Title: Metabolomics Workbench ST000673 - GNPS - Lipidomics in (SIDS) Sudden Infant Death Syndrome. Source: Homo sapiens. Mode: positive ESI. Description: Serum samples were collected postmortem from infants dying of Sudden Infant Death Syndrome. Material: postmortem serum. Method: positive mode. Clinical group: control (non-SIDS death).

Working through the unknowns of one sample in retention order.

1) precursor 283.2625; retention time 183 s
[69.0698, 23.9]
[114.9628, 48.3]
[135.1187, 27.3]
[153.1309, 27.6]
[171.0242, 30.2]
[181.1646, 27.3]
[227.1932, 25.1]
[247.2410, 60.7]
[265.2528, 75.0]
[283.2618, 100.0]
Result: Composition C18H35O2+; not identified further.

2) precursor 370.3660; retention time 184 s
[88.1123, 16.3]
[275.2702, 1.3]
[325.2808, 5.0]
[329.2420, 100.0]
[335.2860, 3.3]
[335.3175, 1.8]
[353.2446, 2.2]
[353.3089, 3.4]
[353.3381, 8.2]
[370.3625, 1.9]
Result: Composition C23H48NO2+; not identified further. A better scan would help confirm this. Much of the strong signal is not assigned to this ion.

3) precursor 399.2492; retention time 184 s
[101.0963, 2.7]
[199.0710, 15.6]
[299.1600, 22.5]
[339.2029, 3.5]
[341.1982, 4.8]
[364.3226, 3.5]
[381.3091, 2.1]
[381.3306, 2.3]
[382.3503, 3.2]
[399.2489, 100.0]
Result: [M+H]+ of C18H39O7P; best candidate, uncertain: Tri(butoxyethyl)phosphate, CCCCOCCOP(=O)(OCCOCCCC)OCCOCCCC.

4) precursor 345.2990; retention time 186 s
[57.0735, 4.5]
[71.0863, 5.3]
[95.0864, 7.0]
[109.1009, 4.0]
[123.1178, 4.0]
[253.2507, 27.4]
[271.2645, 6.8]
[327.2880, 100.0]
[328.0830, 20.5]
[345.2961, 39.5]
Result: Likely formula C20H40O4 ([M+H]+, ion C20H41O4+). Likely class: Glycerolipids. A better scan would help confirm this. Confidence 0.83.
Annotated peaks: 345.2961 C20H41O4+ precursor; 327.2880 C20H39O3+; 95.0864 C7H11+; 71.0863 C5H11+

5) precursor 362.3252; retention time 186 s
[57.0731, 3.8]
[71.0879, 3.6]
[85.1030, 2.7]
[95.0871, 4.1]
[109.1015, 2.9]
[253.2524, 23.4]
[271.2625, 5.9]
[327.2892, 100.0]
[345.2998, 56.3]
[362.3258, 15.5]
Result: Likely the lipid MG 17:0 (C20H40O4, [M+NH4]+). Confidence 0.83.
Annotated peaks: 362.3258 C20H44NO4+ precursor; 345.2998 C20H41O4+; 327.2892 C20H39O3+; 271.2625 C17H35O2+; 253.2524 C17H33O+

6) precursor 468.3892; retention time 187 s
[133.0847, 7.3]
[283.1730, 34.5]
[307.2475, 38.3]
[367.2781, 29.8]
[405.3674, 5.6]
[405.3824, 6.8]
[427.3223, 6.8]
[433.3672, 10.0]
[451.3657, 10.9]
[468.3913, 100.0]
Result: Composition C24H54NO7+; not identified further. A better scan would help confirm this.

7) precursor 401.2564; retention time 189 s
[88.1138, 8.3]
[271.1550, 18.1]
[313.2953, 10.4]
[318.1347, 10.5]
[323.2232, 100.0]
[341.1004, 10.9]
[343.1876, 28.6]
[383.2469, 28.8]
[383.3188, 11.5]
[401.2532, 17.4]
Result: Losses from the precursor: H2O to 383.2469. Tentative formulas, best first: C27H33N2O+ 0.61. If right, neutral C27H32N2O, [M+H]+.

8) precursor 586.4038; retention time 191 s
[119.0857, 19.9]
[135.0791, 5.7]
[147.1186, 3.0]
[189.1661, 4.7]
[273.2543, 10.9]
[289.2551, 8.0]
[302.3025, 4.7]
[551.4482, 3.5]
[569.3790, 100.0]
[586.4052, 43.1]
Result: Losses from the precursor: NH3 to 569.3790. Low-mass fragments fit 119.0857 C9H11+.
